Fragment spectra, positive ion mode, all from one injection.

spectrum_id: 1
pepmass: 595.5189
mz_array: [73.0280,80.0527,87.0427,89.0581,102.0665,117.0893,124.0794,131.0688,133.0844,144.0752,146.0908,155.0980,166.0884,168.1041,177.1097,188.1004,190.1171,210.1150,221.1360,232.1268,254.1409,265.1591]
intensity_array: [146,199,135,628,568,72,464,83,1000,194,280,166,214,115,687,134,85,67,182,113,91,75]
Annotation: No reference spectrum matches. No confident formula. Small ions: 89.0581 C4H9O2+, 87.0427 C4H7O2+, 73.0280 C3H5O2+. Possible markers: 89.0581 (polyethylene glycol unit). Retention 5.1 min.

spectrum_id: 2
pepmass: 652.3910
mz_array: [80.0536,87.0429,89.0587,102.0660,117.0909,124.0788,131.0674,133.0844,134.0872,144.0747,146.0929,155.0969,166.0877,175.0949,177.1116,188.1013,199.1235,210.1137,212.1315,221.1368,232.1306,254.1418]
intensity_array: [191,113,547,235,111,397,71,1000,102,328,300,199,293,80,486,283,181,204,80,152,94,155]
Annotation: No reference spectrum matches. No confident formula. Small ions: 117.0909 C6H13O2+, 89.0587 C4H9O2+, 87.0429 C4H7O2+. Possible markers: 89.0587 (polyethylene glycol unit). Retention 5.1 min.

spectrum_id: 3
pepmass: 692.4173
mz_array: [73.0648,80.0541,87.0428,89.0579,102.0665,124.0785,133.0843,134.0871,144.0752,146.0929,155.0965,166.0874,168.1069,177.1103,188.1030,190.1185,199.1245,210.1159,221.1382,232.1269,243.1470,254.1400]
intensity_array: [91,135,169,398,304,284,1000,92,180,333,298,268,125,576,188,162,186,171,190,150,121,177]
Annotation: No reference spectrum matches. No confident formula. Small ions: 89.0579 C4H9O2+, 87.0428 C4H7O2+. Possible markers: 89.0579 (polyethylene glycol unit). Retention 5.1 min.

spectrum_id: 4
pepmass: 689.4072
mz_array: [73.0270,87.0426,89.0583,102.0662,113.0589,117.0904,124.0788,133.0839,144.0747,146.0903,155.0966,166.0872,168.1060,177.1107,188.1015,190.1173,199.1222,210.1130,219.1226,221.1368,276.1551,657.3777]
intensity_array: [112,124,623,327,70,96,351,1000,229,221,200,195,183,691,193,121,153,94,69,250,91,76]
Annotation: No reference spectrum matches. No confident formula. Small ions: 89.0583 C4H9O2+, 87.0426 C4H7O2+, 73.0270 C3H5O2+. Possible markers: 89.0583 (polyethylene glycol unit). Retention 5.1 min.

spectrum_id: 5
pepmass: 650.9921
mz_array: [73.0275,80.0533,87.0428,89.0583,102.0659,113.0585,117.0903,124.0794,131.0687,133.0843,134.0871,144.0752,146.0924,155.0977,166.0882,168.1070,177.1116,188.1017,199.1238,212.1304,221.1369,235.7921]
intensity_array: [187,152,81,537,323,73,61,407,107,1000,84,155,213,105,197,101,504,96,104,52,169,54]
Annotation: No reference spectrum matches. No confident formula. Small ions: 89.0583 C4H9O2+, 87.0428 C4H7O2+, 73.0275 C3H5O2+. Possible markers: 89.0583 (polyethylene glycol unit). Retention 5.2 min.

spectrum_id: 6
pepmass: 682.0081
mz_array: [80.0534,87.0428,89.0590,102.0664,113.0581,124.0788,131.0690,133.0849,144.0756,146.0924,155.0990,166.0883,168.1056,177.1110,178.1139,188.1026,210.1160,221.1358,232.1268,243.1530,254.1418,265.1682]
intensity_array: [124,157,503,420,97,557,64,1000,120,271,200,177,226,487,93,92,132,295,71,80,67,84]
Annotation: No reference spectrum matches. No confident formula. Small ions: 89.0590 C4H9O2+, 87.0428 C4H7O2+. Possible markers: 89.0590 (polyethylene glycol unit). Retention 5.2 min.

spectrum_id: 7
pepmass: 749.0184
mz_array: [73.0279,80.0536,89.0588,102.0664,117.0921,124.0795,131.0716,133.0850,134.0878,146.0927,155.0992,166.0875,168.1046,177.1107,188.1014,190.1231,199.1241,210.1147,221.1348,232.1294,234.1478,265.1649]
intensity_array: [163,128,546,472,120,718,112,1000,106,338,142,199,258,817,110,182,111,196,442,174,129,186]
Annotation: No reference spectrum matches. No confident formula. Small ions: 89.0588 C4H9O2+, 73.0279 C3H5O2+. Possible markers: 89.0588 (polyethylene glycol unit). Retention 5.2 min.

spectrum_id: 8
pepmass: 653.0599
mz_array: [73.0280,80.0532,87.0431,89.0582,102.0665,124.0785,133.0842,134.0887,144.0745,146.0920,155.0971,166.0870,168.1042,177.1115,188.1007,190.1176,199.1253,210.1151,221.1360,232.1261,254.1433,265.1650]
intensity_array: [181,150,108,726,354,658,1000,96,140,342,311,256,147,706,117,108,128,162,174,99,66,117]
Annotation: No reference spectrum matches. No confident formula. Small ions: 89.0582 C4H9O2+, 87.0431 C4H7O2+, 73.0280 C3H5O2+. Possible markers: 89.0582 (polyethylene glycol unit). Retention 5.2 min.

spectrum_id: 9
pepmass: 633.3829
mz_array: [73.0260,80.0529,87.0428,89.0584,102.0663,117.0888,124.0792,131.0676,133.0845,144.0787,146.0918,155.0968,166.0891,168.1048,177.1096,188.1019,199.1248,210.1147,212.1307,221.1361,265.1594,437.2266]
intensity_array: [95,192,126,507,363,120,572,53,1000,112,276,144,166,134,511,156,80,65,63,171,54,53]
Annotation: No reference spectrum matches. No confident formula. Small ions: 89.0584 C4H9O2+, 87.0428 C4H7O2+. Possible markers: 89.0584 (polyethylene glycol unit). Retention 5.2 min.

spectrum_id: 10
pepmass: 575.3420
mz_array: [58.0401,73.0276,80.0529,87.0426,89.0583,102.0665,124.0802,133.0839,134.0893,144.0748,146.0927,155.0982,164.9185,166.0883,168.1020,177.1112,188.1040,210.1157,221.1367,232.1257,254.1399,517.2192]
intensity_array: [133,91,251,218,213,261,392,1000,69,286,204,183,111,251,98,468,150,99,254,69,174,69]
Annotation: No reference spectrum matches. No confident formula. Small ions: 89.0583 C4H9O2+, 87.0426 C4H7O2+, 73.0276 C3H5O2+. Possible markers: 89.0583 (polyethylene glycol unit). Retention 5.2 min.

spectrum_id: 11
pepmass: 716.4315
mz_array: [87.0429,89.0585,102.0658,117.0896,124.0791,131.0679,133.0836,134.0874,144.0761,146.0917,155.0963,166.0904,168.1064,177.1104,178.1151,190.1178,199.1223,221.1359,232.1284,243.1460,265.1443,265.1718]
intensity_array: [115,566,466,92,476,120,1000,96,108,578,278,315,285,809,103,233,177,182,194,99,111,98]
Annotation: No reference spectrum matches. No confident formula. Small ions: 89.0585 C4H9O2+, 87.0429 C4H7O2+. Possible markers: 89.0585 (polyethylene glycol unit). Retention 5.2 min.

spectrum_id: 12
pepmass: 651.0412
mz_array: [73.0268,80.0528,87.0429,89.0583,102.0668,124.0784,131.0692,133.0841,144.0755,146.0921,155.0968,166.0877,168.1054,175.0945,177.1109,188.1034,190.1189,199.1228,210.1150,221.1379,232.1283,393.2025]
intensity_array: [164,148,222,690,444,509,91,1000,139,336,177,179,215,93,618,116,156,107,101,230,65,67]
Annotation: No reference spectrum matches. No confident formula. Small ions: 89.0583 C4H9O2+, 87.0429 C4H7O2+, 73.0268 C3H5O2+. Possible markers: 89.0583 (polyethylene glycol unit). Retention 5.2 min.

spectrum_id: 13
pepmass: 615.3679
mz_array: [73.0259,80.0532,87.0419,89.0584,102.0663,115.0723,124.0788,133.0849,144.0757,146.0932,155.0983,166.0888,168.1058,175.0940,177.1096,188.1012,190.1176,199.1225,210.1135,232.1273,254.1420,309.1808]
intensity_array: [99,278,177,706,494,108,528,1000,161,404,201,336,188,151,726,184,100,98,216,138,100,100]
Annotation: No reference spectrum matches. No confident formula. Small ions: 89.0584 C4H9O2+, 87.0419 C4H7O2+. Possible markers: 89.0584 (polyethylene glycol unit). Retention 5.2 min.

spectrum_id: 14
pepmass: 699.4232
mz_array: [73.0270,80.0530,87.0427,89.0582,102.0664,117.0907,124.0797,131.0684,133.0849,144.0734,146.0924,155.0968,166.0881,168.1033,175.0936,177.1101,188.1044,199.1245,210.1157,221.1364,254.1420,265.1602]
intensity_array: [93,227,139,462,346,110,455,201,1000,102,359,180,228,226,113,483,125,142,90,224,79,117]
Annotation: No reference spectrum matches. No confident formula. Small ions: 89.0582 C4H9O2+, 87.0427 C4H7O2+, 73.0270 C3H5O2+. Possible markers: 89.0582 (polyethylene glycol unit). Retention 5.3 min.

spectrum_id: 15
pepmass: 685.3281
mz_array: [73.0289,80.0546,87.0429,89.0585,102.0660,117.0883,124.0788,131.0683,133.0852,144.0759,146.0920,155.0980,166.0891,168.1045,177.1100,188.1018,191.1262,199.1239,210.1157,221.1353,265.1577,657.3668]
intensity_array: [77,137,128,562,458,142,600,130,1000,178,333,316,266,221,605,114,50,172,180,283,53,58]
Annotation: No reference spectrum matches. No confident formula. Small ions: 89.0585 C4H9O2+, 87.0429 C4H7O2+, 73.0289 C3H5O2+. Possible markers: 89.0585 (polyethylene glycol unit). Retention 5.3 min.

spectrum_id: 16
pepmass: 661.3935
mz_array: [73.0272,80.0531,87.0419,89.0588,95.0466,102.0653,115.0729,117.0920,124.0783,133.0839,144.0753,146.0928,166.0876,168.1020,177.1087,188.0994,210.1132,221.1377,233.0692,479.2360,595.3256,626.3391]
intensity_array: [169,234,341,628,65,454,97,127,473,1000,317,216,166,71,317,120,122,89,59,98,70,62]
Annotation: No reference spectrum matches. No confident formula. Small ions: 89.0588 C4H9O2+, 87.0419 C4H7O2+, 73.0272 C3H5O2+. Possible markers: 89.0588 (polyethylene glycol unit). Retention 5.3 min.

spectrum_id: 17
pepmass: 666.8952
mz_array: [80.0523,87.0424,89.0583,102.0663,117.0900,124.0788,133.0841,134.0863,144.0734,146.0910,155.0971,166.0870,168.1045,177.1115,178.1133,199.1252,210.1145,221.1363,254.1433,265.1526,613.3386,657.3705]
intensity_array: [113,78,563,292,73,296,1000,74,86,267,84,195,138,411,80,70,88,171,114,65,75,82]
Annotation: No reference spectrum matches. No confident formula. Small ions: 89.0583 C4H9O2+, 87.0424 C4H7O2+. Possible markers: 89.0583 (polyethylene glycol unit). Retention 5.3 min.

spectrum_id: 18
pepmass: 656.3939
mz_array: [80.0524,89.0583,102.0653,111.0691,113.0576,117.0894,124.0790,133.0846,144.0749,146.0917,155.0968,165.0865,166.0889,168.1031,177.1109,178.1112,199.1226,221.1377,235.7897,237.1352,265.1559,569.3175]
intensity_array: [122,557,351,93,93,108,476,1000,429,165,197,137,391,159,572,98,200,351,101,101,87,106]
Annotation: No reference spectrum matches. No confident formula. Small ions: 89.0583 C4H9O2+. Possible markers: 89.0583 (polyethylene glycol unit). Retention 5.3 min.

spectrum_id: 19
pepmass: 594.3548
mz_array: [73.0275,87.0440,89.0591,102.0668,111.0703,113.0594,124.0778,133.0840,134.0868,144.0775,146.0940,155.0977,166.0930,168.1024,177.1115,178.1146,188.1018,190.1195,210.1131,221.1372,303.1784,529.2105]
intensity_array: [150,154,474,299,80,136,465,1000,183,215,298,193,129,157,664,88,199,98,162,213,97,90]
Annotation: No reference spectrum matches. No confident formula. Small ions: 89.0591 C4H9O2+, 87.0440 C4H7O2+, 73.0275 C3H5O2+. Possible markers: 89.0591 (polyethylene glycol unit). Retention 5.3 min.

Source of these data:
Organism: Homo sapiens
Acquired on: maXis
Study design: Stool and serum metabolomes of patients with inflammatory bowel disease (Crohn's disease, ulcerative colitis) and healthy controls were profiled by untargeted LC-MS/MS. The design compares disease groups and sample types to find molecular signatures of Crohn's disease location and severity.
Material: feces
Clinical group: ulcerative colitis
Project: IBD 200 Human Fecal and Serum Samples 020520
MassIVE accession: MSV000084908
